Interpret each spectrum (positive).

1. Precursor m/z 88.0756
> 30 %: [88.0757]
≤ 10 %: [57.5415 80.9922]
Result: Ion formula C4H10NO+; adduct and structure open. This scan alone may not settle the call.

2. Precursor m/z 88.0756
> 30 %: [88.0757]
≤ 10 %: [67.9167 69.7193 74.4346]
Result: Ion formula C4H10NO+; adduct and structure open. This scan alone may not settle the call.

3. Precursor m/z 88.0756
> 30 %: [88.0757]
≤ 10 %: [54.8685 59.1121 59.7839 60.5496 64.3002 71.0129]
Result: Ion formula C4H10NO+; adduct and structure open. This scan alone may not settle the call.

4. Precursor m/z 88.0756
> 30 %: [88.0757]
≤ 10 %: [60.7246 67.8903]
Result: Ion formula C4H10NO+; adduct and structure open. This scan alone may not settle the call.

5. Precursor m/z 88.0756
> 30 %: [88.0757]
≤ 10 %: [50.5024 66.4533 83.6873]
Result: Ion formula C4H10NO+; adduct and structure open. This scan alone may not settle the call.

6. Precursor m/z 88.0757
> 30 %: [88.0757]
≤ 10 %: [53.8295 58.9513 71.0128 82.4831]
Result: Ion formula C4H10NO+; adduct and structure open. This scan alone may not settle the call.

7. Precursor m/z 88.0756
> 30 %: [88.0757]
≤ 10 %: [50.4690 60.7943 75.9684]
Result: Ion formula C4H10NO+; adduct and structure open. This scan alone may not settle the call.

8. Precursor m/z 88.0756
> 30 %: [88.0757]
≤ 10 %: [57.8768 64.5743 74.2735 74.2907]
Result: Ion formula C4H10NO+; adduct and structure open. This scan alone may not settle the call.

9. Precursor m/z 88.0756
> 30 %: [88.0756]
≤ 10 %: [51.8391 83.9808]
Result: Ion formula C4H10NO+; adduct and structure open. This scan alone may not settle the call.

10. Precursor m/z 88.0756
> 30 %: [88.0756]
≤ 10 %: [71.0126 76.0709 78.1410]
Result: Ion formula C4H10NO+; adduct and structure open. This scan alone may not settle the call.

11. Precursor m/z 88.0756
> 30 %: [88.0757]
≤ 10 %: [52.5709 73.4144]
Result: Ion formula C4H10NO+; adduct and structure open. This scan alone may not settle the call.

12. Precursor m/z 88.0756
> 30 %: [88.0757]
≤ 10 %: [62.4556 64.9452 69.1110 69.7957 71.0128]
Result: Ion formula C4H10NO+; adduct and structure open. This scan alone may not settle the call.

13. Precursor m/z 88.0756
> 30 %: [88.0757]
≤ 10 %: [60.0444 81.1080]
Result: C4H10NO+; most likely C4H9NO as [M+H]+. No structure assigned. This scan alone may not settle the call. Estimated probability 0.73.
Ranked candidates for C4H9NO [M+H]+: 0.14 N-ethylacetamide, CCNC(C)=O; 0.10 Butyramide, CCCC(N)=O; 0.05 1-ethoxyethenamine, C=C(N)OCC; 0.71 other
Assigned peaks: 60.0444 C2H6NO+ loss of C2H4; 88.0757 C4H10NO+ precursor

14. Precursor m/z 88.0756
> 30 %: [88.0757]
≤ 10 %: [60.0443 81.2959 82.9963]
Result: C4H10NO+; most likely C4H9NO as [M+H]+. No structure assigned.

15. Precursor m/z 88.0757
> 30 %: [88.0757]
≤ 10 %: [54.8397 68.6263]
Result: Ion formula C4H10NO+; adduct and structure open. This scan alone may not settle the call.
